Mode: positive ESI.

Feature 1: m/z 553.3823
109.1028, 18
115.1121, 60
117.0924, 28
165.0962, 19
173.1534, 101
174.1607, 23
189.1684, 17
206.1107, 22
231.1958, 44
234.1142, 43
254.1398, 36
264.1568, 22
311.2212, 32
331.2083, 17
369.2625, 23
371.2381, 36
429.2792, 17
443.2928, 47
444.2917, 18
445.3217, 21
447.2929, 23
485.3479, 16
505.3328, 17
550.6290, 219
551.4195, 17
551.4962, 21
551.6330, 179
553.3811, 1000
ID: Small ions: 174.1607 C8H20N3O+, 115.1121 C7H15O+. tR 8.4 min.

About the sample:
Species: Atta texana
MS platform: maXis
Material: fungus garden
Method: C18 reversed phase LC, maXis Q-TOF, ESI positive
Extract: dichloromethane-methanol (2:1)
Setting: fungus garden layer B
Study: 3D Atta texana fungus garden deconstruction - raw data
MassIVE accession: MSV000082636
